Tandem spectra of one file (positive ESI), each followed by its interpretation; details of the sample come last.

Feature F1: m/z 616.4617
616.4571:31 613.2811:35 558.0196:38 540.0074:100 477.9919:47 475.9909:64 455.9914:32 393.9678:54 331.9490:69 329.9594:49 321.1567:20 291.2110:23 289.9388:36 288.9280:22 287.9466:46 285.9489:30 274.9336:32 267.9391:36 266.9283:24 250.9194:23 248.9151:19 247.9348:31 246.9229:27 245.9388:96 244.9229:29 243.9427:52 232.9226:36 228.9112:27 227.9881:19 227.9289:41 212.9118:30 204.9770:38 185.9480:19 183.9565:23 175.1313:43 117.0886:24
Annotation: Tentative composition C30H66NO11+. This scan alone may not settle the call. Some main peaks are unassigned, so the spectrum may be mixed. tR 4.9 min.

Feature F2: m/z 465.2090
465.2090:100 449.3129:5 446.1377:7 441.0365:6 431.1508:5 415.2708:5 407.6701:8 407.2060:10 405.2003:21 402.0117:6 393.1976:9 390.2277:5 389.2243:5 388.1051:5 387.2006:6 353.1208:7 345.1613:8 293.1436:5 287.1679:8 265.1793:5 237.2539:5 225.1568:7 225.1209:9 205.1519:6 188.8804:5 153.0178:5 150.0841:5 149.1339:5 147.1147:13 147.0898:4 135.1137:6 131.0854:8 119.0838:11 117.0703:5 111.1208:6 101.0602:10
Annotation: Tentative composition C22H34NaO9+. This scan alone may not settle the call. tR 4.8 min.

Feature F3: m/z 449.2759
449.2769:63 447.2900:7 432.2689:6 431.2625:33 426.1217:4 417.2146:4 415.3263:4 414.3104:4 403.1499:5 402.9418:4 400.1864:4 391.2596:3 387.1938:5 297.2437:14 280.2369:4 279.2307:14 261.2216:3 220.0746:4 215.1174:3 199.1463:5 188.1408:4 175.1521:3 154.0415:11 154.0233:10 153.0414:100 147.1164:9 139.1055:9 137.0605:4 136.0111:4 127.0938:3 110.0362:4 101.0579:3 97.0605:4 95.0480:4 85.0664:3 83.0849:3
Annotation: Low-mass fragments fit 147.1164 C11H15+. Tentative formulas, best first: C23H37N4O5+, score 0.20. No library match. tR 4.8 min.

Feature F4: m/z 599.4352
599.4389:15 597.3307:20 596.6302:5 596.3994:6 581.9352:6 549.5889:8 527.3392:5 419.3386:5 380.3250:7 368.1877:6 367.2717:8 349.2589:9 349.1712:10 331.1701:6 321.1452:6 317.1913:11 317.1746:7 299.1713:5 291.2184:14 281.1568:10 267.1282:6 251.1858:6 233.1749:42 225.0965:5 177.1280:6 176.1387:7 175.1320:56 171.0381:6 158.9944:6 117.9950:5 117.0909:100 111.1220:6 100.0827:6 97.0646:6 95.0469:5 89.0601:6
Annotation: [M+H]+ of C30H62O11; best candidate, uncertain: PPG (10), CC(O)COC(C)COC(C)COC(C)COC(C)COC(C)COC(C)COC(C)COC(C)COC(C)CO. Class: Organooxygen compounds. tR 5.0 min.
Fragment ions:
89.0601 C4H9O2+
97.0646 C6H9O+
117.0909 C6H13O2+
175.1320 C9H19O3+
225.0965 C8H17O7+
233.1749 C12H25O4+
317.1746 C19H25O4+
349.2589 C18H37O6+
527.3392 C25H51O11+ (C5H12 lost)
599.4389 precursor
Chance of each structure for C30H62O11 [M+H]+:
PPG (10), CC(O)COC(C)COC(C)COC(C)COC(C)COC(C)COC(C)COC(C)COC(C)COC(C)CO (63%)
CC(O)COC(C)COC(C)COC(C)COC(C)COCC(C)OCC(C)OCC(C)OCC(C)OCC(C)O (17%)
something else (20%)

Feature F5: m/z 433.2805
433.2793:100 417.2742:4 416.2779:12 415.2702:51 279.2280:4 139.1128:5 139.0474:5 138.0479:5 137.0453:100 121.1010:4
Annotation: Tentative composition C23H37N4O4+. tR 4.9 min.
Fragment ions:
137.0453 C5H5N4O+
279.2280 C13H31N2O4+
415.2702 C23H35N4O3+ (H2O lost)
416.2779 C23H36N4O3+•
433.2793 precursor

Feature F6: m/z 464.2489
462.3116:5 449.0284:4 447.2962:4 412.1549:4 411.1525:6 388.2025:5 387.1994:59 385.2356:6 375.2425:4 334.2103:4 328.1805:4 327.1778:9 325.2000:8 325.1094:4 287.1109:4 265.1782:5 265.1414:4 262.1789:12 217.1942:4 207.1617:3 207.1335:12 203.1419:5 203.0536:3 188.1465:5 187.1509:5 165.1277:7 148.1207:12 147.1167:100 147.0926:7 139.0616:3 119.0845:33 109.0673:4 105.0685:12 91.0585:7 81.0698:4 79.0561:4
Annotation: Tentative composition C21H38NO10+. tR 4.8 min.
Fragment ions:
81.0698 C6H9+
119.0845 C9H11+
147.1167 C11H15+
165.1277 C11H17O+
203.1419 C14H19O+
265.1782 C16H25O3+
325.2000 C18H29O5+
387.1994 C19H31O8+ (C2H7NO2 lost)

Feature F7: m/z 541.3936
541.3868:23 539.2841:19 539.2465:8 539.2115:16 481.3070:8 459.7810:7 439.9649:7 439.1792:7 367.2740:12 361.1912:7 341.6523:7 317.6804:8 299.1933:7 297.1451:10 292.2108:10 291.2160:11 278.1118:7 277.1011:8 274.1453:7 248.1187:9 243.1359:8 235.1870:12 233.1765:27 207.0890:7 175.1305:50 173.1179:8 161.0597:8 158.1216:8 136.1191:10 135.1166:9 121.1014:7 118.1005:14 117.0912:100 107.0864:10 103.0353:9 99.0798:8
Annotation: Likely PPG (9), CC(O)COC(C)COC(C)COC(C)COC(C)COC(C)COC(C)COC(C)COC(C)CO (C27H56O10, [M+H]+). tR 4.7 min.

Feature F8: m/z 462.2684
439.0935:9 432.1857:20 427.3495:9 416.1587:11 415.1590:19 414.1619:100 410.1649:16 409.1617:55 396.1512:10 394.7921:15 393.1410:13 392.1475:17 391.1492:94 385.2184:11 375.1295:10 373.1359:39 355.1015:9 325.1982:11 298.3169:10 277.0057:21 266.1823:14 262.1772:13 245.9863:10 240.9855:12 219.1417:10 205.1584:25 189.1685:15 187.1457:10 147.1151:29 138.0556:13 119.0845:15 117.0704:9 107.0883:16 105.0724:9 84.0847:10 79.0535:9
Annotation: Tentative composition C22H40NO9+. This scan alone may not settle the call. Some main peaks are unassigned, so the spectrum may be mixed. tR 4.9 min.

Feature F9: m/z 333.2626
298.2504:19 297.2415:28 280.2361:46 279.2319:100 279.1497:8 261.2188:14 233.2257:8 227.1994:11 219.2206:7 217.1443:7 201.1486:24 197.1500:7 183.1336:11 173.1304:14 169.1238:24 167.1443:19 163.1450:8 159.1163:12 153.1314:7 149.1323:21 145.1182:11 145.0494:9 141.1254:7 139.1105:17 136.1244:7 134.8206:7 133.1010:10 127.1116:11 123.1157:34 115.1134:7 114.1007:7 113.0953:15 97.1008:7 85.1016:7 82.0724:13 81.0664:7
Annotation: Composition C18H37O5+; not identified further. This scan alone may not settle the call. tR 4.7 min.
Fragment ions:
85.1016 C6H13+
97.1008 C7H13+
113.0953 C7H13O+
123.1157 C9H15+
127.1116 C8H15O+
133.1010 C10H13+
139.1105 C9H15O+
145.0494 C6H9O4+
149.1323 C11H17+
159.1163 C12H15+
201.1486 C11H21O3+
227.1994 C14H27O2+
233.2257 C17H29+
279.2319 C18H31O2+ (3 H2O lost)
297.2415 C18H33O3+ (2 H2O lost)
Chance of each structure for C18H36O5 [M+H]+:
Isophloionolic acid, O=C(O)CCCCCCCC(O)C(O)CCCCCCCCO (17%)
9,10,13-trihydroxystearic acid, CCCCCC(O)CCC(O)C(O)CCCCCCCC(=O)O (3%)
9,10,12-trihydroxyoctadecanoic acid, CCCCCCC(O)CC(O)C(O)CCCCCCCC(=O)O (3%)
something else (77%)

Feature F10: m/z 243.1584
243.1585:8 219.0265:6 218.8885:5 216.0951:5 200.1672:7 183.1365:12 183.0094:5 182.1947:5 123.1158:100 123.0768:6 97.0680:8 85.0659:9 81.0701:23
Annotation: C13H23O4+; most likely C13H22O4 as [M+H]+. No structure assigned. This scan alone may not settle the call. tR 5.0 min.
Fragment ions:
81.0701 C6H9+
123.1158 C9H15+
183.1365 C11H19O2+ (C2H4O2 lost)
243.1585 precursor

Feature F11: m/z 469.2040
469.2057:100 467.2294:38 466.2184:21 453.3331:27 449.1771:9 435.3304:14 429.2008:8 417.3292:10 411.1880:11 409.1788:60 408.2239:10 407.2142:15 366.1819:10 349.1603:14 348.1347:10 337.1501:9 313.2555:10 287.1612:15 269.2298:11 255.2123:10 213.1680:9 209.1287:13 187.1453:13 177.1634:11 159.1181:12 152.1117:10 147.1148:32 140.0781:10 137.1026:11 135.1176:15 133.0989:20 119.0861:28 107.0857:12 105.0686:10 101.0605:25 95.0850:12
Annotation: Tentative composition C21H34NaO10+. tR 4.8 min.

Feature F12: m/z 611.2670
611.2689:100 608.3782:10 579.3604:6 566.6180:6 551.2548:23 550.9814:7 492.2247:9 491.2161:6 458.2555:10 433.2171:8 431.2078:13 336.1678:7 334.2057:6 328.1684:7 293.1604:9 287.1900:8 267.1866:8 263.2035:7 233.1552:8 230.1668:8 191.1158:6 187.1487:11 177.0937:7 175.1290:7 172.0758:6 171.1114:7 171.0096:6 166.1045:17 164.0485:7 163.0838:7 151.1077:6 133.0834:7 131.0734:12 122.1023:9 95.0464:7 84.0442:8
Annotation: Tentative composition C30H43O13+. This scan alone may not settle the call. tR 5.0 min.

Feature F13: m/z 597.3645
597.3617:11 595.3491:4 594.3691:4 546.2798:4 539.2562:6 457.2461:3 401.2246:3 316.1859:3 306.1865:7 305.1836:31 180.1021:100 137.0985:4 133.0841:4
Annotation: [M+H]+ of C33H48N4O6; best candidate, uncertain: Stercobilinogen, CCC1C(=O)NC(Cc2[nH]c(Cc3[nH]c(CC4NC(=O)C(C)C4CC)c(C)c3CCC(=O)O)c(CCC(=O)O)c2C)C1C. Class: Tetrapyrroles and derivatives. tR 4.8 min.
Fragment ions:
180.1021 C10H14NO2+
597.3617 precursor
Chance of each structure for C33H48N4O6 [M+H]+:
Stercobilinogen, CCC1C(=O)NC(Cc2[nH]c(Cc3[nH]c(CC4NC(=O)C(C)C4CC)c(C)c3CCC(=O)O)c(CCC(=O)O)c2C)C1C (68%)
something else (32%)

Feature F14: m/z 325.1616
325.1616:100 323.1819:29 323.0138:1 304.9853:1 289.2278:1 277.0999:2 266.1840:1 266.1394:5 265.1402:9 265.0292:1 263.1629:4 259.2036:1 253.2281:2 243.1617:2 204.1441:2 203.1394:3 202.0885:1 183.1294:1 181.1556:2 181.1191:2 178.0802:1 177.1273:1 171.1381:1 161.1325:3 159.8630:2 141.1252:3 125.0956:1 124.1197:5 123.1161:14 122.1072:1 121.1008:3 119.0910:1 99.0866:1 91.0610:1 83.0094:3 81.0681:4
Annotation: Tentative composition C15H26NaO6+. This scan alone may not settle the call. tR 5.0 min.

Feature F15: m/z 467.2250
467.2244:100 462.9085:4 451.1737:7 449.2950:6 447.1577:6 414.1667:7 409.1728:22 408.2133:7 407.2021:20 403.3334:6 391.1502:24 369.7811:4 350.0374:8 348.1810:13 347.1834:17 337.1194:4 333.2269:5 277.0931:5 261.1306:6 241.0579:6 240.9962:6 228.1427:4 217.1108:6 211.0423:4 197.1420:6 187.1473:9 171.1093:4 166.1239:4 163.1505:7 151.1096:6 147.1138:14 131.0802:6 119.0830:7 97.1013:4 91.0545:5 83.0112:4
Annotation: Tentative composition C22H36NaO9+. This scan alone may not settle the call. tR 4.9 min.

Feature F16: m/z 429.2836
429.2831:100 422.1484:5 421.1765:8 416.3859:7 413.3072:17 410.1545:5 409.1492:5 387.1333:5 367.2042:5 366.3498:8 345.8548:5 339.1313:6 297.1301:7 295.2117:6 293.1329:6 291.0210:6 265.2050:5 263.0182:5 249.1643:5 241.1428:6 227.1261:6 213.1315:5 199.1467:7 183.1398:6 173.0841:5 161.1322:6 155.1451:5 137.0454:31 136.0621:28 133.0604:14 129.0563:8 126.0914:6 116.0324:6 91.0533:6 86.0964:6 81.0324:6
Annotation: Low-mass fragments fit 161.1322 C12H17+, 137.0454 C5H5N4O+, 126.0914 C7H12NO+, 86.0964 C5H12N+. Often a marker: 86.0964 (leucine or isoleucine immonium); isomers are possible. No confident formula. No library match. tR 4.9 min.

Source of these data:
Organism: Homo sapiens
MS platform: maXis impact HD
Preparation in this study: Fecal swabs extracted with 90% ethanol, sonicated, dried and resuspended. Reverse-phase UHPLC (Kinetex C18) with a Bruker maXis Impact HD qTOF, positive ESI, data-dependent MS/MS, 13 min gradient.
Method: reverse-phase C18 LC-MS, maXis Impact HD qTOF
Extract: 90% ethanol-water
Material: stool (fecal swab)
Data set: American Gut Phase 1 - Metabolomics
